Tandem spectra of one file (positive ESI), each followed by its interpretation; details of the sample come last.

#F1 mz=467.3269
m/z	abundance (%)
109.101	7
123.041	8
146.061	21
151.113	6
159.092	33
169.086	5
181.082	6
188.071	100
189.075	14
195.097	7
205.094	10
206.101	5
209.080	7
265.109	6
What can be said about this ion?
Tentatively the lipid FA 18:2 amide of tryptophan (C29H42N2O3, [M+H]+). A better scan would help confirm this. Estimated probability 0.69. Observed at 7.8 min.
Fragment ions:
  109.101 C8H13+
  146.061 C9H8NO+
  151.113 C10H15O+
  159.092 C10H11N2+
  169.086 C9H13O3+
  188.071 C11H10NO2+

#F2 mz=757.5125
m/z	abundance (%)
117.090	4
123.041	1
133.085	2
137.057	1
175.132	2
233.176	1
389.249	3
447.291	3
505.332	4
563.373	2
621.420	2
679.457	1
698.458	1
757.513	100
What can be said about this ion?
Unknown. Observed at 9.1 min.

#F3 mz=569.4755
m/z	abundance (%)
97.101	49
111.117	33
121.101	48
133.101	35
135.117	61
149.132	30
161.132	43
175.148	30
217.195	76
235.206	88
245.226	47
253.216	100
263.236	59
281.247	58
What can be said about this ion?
Best ion formula, uncertain: C34H65O6+. This ion alone may not settle the call. Estimated probability 0.62. Observed at 8.3 min.
Fragment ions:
  97.101 C7H13+
  111.117 C8H15+
  121.101 C9H13+
  133.101 C10H13+
  135.117 C10H15+
  149.132 C11H17+
  161.132 C12H17+
  217.195 C16H25+
  235.206 C16H27O+
  245.226 C18H29+
  253.216 C16H29O2+
  263.236 C18H31O+
  281.247 C18H33O2+

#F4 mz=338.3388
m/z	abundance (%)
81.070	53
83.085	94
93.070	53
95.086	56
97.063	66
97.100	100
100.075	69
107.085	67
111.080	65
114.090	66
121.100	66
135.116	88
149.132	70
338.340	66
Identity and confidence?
Low-mass fragments fit 95.086 C7H11+, 93.070 C7H9+, 83.085 C6H11+, 81.070 C6H9+. Observed at 9.2 min.

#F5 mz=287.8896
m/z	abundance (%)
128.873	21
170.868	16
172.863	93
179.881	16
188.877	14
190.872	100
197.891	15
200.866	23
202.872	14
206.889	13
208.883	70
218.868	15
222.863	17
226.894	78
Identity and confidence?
Likely inorganic or metal-containing ion. Estimated probability 0.80. Observed at 12.5 min.

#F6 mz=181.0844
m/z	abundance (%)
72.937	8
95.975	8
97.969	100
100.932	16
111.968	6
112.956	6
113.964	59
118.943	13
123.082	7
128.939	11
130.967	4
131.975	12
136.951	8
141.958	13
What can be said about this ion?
Likely inorganic or metal-containing ion. Estimated probability 0.80. Observed at 12.5 min.

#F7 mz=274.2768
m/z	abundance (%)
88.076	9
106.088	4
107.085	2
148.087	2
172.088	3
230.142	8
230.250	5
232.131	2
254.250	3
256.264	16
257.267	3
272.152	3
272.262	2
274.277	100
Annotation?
No annotation. Observed at 12.2 min.

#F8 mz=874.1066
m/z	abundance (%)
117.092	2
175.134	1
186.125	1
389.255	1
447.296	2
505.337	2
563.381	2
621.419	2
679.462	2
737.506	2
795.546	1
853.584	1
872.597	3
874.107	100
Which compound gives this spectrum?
Low-mass fragments fit 117.092 C6H13O2+. Observed at 9.9 min.

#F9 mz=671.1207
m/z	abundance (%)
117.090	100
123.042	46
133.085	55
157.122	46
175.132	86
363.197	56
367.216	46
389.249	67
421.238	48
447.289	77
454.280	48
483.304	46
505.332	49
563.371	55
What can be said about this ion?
No annotation. Observed at 9.6 min.

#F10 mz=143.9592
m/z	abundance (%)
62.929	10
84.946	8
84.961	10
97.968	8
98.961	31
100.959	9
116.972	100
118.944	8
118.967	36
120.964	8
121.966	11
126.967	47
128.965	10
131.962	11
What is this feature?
Likely inorganic or metal-containing ion. Estimated probability 0.80. Observed at 12.3 min.

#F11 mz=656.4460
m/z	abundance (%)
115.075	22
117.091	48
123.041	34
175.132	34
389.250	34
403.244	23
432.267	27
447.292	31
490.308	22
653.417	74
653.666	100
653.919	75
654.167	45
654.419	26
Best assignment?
Not annotated. Observed at 9.6 min.

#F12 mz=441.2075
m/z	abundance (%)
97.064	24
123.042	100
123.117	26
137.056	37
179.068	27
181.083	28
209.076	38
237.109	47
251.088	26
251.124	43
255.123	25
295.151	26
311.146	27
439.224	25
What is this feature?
Losses from the precursor: C6H10O4 to 295.151. Low-mass fragments fit 123.117 C9H15+. Observed at 8.8 min.

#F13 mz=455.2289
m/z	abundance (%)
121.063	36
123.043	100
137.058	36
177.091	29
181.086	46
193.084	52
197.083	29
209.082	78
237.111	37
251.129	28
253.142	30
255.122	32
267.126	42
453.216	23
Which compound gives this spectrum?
Ion C21H36NaO9+, likely [M+Na]+ of C21H36O9; structure open. Estimated probability 0.82. Observed at 12.1 min.
Fragment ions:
  121.063 C6H10NaO+
  123.043 C5H8NaO2+
  137.058 C6H10NaO2+
  177.091 C11H13O2+
  181.086 C10H13O3+
  193.084 C9H14NaO3+
  209.082 C11H13O4+
  237.111 C11H18NaO4+
  251.129 C14H19O4+
  253.142 C12H22NaO4+
  255.122 C11H20NaO5+

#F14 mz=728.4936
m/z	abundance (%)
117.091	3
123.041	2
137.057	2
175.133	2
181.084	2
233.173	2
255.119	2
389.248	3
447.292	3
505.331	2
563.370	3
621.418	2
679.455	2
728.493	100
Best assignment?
Low-mass fragments fit 117.091 C6H13O2+. Observed at 9.0 min.

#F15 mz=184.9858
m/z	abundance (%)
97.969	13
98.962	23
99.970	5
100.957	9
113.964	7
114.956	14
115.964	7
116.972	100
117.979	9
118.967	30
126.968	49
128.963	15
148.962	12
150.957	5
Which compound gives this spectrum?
Likely inorganic or metal-containing ion. Estimated probability 0.80. Observed at 12.3 min.

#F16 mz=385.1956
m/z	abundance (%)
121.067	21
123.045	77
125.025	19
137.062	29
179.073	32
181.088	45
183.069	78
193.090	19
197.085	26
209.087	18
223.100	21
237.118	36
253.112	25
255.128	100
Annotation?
Low-mass fragments fit 123.045 C7H7O2+. Observed at 11.9 min.

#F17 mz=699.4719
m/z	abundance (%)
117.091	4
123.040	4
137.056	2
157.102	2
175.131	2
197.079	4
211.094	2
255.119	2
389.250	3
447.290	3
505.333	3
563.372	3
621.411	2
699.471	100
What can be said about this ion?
Low-mass fragments fit 157.102 C12H13+. Observed at 8.8 min.

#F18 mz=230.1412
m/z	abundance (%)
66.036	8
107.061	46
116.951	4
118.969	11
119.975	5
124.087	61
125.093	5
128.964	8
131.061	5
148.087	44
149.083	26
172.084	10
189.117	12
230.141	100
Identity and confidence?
Best ion formula, uncertain: C12H16N5+. A better scan would help confirm this. Estimated probability 0.79. Observed at 12.2 min.
Fragment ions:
  107.061 C6H7N2+
  124.087 C6H10N3+
  131.061 C8H7N2+ loss of C4H9N3
  148.087 C8H10N3+ loss of C4H6N2
  149.083 C7H9N4+ loss of C5H7N
  230.141 C12H16N5+ (precursor)

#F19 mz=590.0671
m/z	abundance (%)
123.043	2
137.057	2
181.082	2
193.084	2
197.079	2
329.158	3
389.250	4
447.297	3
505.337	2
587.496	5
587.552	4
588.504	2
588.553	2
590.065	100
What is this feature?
Likely inorganic or metal-containing ion. A better scan would help confirm this. Estimated probability 0.67. Observed at 9.8 min.

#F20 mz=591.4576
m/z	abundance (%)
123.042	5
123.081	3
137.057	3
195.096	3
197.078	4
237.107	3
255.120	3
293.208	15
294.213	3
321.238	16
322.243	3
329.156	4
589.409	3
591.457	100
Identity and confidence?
Low-mass fragments fit 123.081 C8H11O+. Observed at 8.3 min.

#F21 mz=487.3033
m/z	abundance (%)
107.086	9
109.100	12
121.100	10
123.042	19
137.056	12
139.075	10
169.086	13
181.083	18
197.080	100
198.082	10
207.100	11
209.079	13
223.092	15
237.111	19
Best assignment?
Low-mass fragments fit 107.086 C8H11+. Observed at 7.9 min.

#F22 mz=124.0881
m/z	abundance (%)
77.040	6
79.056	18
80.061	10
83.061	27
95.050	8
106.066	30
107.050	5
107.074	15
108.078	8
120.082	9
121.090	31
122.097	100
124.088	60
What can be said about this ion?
Ion C6H10N3+, likely [M+H]+ of C6H9N3; structure open. Much of the strong signal is not assigned to this ion. Observed at 12.1 min.

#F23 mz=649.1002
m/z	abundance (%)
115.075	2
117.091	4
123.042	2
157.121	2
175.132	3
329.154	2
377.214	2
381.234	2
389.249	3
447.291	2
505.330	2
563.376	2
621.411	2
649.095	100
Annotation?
Unassigned. Observed at 9.6 min.

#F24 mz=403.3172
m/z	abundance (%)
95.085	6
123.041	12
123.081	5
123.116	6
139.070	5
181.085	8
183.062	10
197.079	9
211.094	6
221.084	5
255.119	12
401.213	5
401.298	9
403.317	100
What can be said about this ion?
Low-mass fragments fit 123.081 C8H11O+, 95.085 C7H11+. Observed at 8.1 min.

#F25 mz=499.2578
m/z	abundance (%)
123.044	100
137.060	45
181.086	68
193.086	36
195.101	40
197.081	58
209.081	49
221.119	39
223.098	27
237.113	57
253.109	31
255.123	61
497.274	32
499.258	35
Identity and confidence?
Unassigned. Observed at 12.1 min.

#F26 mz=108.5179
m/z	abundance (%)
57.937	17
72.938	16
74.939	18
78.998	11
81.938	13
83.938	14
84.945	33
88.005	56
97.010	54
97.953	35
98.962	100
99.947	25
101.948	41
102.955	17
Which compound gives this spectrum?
Likely inorganic or metal-containing ion. Estimated probability 0.80. Observed at 12.3 min.

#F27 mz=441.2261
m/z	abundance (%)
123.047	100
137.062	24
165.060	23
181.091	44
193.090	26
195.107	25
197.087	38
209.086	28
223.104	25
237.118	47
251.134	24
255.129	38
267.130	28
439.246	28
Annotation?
No annotation. Observed at 11.1 min.

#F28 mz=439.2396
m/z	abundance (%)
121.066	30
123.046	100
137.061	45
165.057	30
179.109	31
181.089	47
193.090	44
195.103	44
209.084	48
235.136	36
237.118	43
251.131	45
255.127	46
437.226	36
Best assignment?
Ranked ion formulas (unconfirmed): C26H32FN2O3+ 0.09. Observed at 11.9 min.

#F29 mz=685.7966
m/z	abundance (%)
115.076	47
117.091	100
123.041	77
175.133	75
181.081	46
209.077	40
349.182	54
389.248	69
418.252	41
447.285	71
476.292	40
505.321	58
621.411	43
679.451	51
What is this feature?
Low-mass fragments fit 115.076 C6H11O2+. Observed at 9.6 min.

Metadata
Organism or sample type: Mus musculus
Mass spectrometer: maXis
Preparation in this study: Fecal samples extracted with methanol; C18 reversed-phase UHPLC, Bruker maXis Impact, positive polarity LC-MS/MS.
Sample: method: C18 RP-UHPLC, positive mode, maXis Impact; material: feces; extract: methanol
Data set: SEED Mouse Fecal
